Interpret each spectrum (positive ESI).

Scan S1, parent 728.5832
728.5829:100[C38H82NO11+ (precursor)] 711.5546:16[C38H79O11+ loss of NH3] 710.4322:1 668.4485:1 667.5414:1 587.4593:2 459.2699:2 385.3657:2[C24H49O3+] 265.1606:1 221.1558:1 184.0707:1 177.1097:2 133.0856:1 89.0601:1
Assignment: C38H82NO11+; most likely C38H78O11 as [M+NH4]+. No structure assigned. RT 243 s.
Chance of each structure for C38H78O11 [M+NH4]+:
CCCCCCCCCCCCCCCCCCOCCOCCOCCOCCOCCOCCOCCOCCOCCOCCO, p=0.48
not listed, p=0.52

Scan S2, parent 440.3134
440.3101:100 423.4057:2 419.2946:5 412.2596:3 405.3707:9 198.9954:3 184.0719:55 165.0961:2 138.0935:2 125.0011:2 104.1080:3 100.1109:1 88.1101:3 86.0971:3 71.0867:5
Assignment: Low-mass fragments fit 104.1080 C5H14NO+, 86.0971 C5H12N+, 71.0867 C5H11+. RT 246 s.

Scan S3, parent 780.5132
780.5128:100[C43H75NO9P+ (precursor)] 762.5112:12[C43H73NO8P+ loss of H2O] 744.4933:1[C43H71NO7P+ loss of 2 H2O] 722.5061:1[C41H73NO7P+ loss of C2H2O2] 721.4628:2 682.5546:1 639.4880:4 621.4871:1 597.4351:1 540.2666:1[C27H43NO8P+] 399.2522:2 184.0721:10
Assignment: Tentative composition C43H75NO9P+. RT 247 s.

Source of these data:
Species: Mus musculus
Study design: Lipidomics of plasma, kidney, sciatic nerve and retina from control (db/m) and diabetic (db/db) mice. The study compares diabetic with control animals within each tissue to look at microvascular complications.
Health: control
Genotype: db/m
Material: kidney
Enos background: +/+
Study: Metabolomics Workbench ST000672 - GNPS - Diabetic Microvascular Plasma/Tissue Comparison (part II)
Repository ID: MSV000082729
